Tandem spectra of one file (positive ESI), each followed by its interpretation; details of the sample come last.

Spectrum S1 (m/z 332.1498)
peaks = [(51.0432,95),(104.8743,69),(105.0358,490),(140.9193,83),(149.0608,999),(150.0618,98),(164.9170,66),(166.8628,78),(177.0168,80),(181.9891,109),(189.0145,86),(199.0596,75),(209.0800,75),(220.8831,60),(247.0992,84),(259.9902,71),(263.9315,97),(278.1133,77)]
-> Tentative composition C18H22NO5+. Estimated probability 0.83. Retention time: 3.7 min.
Peaks: 149.0608 C9H9O2+; 177.0168 C9H5O4+; 199.0596 C9H11O5+; 209.0800 C11H13O4+

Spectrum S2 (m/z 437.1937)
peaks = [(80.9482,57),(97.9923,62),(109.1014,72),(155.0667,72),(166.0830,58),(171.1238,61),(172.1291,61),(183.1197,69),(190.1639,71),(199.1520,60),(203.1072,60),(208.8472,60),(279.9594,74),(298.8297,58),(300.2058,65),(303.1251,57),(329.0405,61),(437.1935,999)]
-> Tentative composition C24H30NaO6+. This ion alone may not settle the call. Retention time: 5.6 min.

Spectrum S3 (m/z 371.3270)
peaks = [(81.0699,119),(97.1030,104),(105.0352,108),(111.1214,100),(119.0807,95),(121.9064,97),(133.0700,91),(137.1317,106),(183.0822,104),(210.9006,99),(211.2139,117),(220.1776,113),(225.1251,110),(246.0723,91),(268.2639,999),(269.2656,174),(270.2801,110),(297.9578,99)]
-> Tentative composition C21H43N2O3+. Estimated probability 0.86. Retention time: 5.7 min.
Peaks: 81.0699 C6H9+; 119.0807 C4H11N2O2+; 137.1317 C10H17+; 268.2639 C17H34NO+; 270.2801 C17H36NO+

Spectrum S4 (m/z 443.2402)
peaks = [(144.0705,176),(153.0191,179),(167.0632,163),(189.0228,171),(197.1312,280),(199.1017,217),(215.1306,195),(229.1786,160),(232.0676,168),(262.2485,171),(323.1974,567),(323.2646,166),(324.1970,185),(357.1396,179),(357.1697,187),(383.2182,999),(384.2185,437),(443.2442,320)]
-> Neutral losses: C2H4O2 to 383.2182. Retention time: 6.3 min.

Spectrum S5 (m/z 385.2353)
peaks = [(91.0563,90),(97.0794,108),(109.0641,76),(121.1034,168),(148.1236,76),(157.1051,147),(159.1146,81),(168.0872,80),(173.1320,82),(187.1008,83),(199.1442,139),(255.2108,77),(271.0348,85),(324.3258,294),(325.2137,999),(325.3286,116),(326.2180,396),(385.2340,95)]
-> Ion C22H34NaO4+, likely [M+Na]+ of C22H34O4; structure open. Some main peaks are unassigned, so the spectrum may be mixed. Retention time: 6.6 min.

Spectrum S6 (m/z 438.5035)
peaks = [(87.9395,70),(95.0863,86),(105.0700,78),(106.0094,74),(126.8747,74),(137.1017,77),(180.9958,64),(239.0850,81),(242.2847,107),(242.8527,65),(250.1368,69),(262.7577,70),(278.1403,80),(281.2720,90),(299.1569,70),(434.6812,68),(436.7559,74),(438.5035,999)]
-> Tentative composition C30H64N+. Retention time: 8.7 min.

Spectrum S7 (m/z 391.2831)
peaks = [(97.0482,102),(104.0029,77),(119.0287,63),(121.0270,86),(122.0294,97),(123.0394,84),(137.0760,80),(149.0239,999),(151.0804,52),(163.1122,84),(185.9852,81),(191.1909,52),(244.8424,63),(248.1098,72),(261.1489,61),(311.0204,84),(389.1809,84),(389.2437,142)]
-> [M+H]+ of C24H38O4; a weak lead is Dioctyl Phthalate, CCCCCCCCOC(=O)c1ccccc1C(=O)OCCCCCCCC or something close to it. Likely class: Benzene and substituted derivatives. Estimated probability 0.60. Retention time: 9.0 min.
Peaks: 149.0239 C8H5O3+; 163.1122 C11H15O+; 261.1489 C16H21O3+
Possible structures for C24H38O4 [M+H]+ (probability): Dioctyl Phthalate, CCCCCCCCOC(=O)c1ccccc1C(=O)OCCCCCCCC, p=0.10; 2-O-octan-3-yl 1-O-octyl benzene-1,2-dicarboxylate, CCCCCCCCOC(=O)c1ccccc1C(=O)OC(CC)CCCCC, p=0.07; 2-hexadecoxycarbonylbenzoic acid, CCCCCCCCCCCCCCCCOC(=O)c1ccccc1C(=O)O, p=0.04; something else, p=0.79

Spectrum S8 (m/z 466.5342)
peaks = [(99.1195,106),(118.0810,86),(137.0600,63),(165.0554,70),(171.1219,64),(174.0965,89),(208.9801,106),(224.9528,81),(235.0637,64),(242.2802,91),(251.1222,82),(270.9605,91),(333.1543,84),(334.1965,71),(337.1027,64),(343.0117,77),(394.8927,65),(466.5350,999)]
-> Tentative composition C32H68N+. A better scan would help confirm this. Retention time: 9.1 min.

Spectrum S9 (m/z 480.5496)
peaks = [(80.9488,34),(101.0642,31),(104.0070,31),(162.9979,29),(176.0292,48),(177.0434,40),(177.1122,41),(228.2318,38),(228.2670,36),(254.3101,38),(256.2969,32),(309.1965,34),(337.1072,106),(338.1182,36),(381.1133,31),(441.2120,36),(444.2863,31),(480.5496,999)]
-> Tentative composition C33H70N+. Retention time: 9.5 min.

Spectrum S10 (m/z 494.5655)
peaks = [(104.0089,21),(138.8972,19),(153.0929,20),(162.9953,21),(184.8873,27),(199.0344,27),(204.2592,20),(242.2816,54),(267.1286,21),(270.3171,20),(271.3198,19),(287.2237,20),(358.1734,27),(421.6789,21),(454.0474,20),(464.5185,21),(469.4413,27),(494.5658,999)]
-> Tentative composition C34H72N+. Retention time: 10.2 min.

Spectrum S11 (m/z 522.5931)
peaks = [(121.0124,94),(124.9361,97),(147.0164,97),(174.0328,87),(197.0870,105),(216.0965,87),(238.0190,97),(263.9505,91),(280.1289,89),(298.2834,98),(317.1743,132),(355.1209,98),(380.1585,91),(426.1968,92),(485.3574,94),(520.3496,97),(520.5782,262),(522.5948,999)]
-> Tentative composition C36H76N+. A better scan would help confirm this. Retention time: 10.3 min.

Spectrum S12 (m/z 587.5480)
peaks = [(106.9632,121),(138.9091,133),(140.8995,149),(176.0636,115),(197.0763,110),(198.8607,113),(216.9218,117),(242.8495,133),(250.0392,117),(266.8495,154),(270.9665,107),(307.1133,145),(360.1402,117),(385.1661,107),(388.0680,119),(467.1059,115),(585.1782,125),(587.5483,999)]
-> Tentative composition C36H72N2NaO2+. This ion alone may not settle the call. Some main peaks are unassigned, so the spectrum may be mixed. Retention time: 10.4 min.

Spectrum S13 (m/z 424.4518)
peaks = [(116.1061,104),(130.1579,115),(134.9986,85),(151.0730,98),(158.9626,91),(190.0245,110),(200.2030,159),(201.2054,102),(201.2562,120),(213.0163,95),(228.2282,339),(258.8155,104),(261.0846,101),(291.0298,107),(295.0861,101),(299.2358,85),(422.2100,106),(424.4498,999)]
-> By mass alone: 130.1579 C8H20N+. Retention time: 10.9 min.

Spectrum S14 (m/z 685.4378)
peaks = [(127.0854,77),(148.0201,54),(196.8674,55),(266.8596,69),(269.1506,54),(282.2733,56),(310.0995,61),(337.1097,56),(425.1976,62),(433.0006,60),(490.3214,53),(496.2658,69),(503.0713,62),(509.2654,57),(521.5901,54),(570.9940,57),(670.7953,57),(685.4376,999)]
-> Tentative composition C42H63NaO4P+. This ion alone may not settle the call. Retention time: 11.1 min.

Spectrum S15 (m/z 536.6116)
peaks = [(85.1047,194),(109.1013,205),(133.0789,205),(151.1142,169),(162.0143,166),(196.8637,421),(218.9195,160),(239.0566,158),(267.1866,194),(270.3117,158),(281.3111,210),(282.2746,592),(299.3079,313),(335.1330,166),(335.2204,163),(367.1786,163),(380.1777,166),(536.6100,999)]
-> By mass alone: 109.1013 C8H13+. Retention time: 11.2 min.

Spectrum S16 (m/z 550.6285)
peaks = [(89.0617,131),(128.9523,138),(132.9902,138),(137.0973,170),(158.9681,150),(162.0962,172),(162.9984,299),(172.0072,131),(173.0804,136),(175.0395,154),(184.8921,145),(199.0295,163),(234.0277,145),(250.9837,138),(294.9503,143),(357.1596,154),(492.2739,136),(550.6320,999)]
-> Tentative composition C38H80N+. Some main peaks are unassigned, so the spectrum may be mixed. Retention time: 11.4 min.

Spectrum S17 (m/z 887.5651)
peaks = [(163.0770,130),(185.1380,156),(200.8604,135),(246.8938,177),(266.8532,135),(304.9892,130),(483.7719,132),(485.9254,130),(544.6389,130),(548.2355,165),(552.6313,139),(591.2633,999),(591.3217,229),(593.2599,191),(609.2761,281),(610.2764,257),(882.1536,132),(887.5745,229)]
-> Tentative composition C55H75N4O6+. Retention time: 11.6 min.

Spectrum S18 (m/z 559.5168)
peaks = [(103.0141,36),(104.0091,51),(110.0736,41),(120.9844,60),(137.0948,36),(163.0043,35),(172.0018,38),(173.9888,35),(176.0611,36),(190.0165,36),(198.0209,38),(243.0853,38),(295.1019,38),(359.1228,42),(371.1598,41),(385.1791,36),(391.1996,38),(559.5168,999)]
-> Tentative composition C34H68N2NaO2+. This ion alone may not settle the call. Retention time: 12.2 min.

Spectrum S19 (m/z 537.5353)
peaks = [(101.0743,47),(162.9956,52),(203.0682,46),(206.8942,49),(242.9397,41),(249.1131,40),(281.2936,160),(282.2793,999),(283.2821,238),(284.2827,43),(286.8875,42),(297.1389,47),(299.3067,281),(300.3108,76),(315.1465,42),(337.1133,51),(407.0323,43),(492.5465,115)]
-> Ion C34H69N2O2+, likely [M+H]+ of C34H68N2O2; structure open. Estimated probability 0.81. Retention time: 12.2 min.
Peaks: 281.2936 C18H37N2+; 282.2793 C18H36NO+; 299.3067 C18H39N2O+
Possible structures for C34H68N2O2 [M+H]+ (probability): N-[2-(hexadecanoylamino)ethyl]hexadecanamide, CCCCCCCCCCCCCCCC(=O)NCCNC(=O)CCCCCCCCCCCCCCC, p=0.21; something else, p=0.79

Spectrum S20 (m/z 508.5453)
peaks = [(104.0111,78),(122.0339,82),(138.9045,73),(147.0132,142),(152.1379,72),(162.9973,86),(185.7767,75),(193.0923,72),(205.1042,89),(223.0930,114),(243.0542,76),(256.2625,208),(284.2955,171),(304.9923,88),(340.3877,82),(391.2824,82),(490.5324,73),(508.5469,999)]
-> Tentative composition C34H70NO+. Retention time: 12.6 min.

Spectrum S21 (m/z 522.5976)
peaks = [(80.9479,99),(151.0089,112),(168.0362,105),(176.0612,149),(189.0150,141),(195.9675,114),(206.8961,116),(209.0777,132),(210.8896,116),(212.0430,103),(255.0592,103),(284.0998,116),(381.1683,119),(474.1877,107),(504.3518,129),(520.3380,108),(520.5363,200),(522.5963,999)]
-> Tentative composition C36H76N+. A better scan would help confirm this. Some main peaks are unassigned, so the spectrum may be mixed. Retention time: 12.7 min.

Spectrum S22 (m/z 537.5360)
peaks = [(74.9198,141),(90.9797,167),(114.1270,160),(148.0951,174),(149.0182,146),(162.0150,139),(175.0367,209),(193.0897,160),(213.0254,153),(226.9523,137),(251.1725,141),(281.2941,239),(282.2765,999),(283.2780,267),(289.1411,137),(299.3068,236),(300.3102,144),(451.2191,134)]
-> Ion C34H69N2O2+, likely [M+H]+ of C34H68N2O2; structure open. Some main peaks are unassigned, so the spectrum may be mixed. Retention time: 12.7 min.

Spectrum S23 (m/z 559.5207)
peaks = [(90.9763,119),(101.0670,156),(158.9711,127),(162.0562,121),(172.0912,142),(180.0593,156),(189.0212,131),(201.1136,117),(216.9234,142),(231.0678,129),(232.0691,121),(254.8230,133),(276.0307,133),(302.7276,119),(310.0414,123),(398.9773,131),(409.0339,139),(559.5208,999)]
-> Tentative composition C34H68N2NaO2+. This ion alone may not settle the call. Some main peaks are unassigned, so the spectrum may be mixed. Retention time: 12.8 min.

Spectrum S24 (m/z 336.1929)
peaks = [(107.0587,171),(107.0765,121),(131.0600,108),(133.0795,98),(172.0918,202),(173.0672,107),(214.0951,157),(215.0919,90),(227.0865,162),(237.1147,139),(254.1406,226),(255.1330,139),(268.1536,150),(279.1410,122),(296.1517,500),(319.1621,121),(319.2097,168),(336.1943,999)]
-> By mass alone: 131.0600 C8H7N2+. Retention time: 13.2 min.

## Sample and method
Organism or sample type: Porites
MS platform: maXis
Study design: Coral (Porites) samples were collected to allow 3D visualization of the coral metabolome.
This injection: material: coral tissue
Dataset: 3D Coral Metabolomics
Keywords: coral
